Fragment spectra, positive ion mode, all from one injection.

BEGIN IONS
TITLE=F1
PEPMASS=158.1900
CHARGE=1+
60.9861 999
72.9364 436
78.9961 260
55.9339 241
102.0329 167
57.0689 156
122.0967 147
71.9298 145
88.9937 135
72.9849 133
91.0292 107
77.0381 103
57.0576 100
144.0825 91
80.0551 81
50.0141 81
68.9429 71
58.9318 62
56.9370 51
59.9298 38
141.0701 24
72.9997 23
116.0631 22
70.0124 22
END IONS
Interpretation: Best ion formula, uncertain: C10H24N+. Some main peaks are unassigned, so the spectrum may be mixed. Retention time: 5.0 min.

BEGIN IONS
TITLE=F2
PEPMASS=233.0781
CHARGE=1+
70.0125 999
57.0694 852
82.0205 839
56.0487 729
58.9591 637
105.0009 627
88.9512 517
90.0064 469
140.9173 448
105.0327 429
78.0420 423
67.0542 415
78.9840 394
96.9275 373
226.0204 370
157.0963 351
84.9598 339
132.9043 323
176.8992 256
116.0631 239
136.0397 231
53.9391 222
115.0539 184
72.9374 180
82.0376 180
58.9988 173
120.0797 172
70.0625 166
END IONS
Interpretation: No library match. No formula scored well. Small ions: 67.0542 C5H7+, 57.0694 C4H9+, 56.0487 C3H6N+. Retention time: 5.0 min.

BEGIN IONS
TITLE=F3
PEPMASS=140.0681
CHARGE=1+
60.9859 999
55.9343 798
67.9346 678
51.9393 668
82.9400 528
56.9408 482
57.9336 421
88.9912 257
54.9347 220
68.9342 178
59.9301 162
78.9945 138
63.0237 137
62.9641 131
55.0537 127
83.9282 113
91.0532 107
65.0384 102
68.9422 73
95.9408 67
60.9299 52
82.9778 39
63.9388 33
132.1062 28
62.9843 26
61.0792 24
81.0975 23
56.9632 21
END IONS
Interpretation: Likely inorganic or metal-containing ion. Retention time: 5.1 min.

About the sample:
Listed for the study as a whole: bacterial community associated with wheatgrass, Agropyron cristatum
Mass spectrometer: Agilent iFunnel 6550 Q-ToF LC/MS System
Study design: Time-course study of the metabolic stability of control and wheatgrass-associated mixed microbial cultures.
Material: mixed microbial culture
Title: Metabolic output from Wheatgrass Mixed Microbial Culture
Repository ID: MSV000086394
